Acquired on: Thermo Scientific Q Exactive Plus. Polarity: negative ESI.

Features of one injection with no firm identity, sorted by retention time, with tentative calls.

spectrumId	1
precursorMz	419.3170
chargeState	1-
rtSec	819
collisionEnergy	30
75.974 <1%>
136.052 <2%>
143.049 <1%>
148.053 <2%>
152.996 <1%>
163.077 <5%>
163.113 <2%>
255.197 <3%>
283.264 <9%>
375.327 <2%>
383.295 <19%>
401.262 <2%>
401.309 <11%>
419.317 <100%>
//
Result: C26H43O4-; most likely C26H44O4 as [M-H]-. No structure assigned. Likely class: Steroids and steroid derivatives. Confidence 0.75.
Ranked candidates for C26H44O4 [M-H]-: Obeticholic acid, CCC1C(O)C2C3CCC(C(C)CCC(=O)O)C3(C)CCC2C2(C)CCC(O)CC12, p=39% | CCC1C(O)C2C3CCC(C(C)CCC(=O)O)C3(C)CC(O)C2C2(C)CCCCC12, p=8% | other, p=53%
Fragment ions: 419.317 = C26H43O4- precursor | 383.295 = C26H39O2- (loss of 2 H2O) | 375.327 = C25H43O2- (loss of CO2) | 283.264 = C18H35O2- (loss of C8H8O2) | 255.197 = C15H27O3- (loss of C11H16O) | 163.113 = C11H15O- | 163.077 = C10H11O2-

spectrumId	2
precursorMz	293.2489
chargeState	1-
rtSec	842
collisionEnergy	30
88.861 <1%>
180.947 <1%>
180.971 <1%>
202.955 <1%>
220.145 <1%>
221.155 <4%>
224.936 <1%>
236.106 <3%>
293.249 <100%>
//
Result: The ion is C19H33O2-.

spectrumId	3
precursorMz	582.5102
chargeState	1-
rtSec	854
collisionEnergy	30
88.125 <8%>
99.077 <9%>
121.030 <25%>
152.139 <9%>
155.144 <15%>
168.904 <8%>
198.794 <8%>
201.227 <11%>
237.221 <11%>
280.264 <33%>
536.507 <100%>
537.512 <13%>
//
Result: The ion is C35H68NO5-.
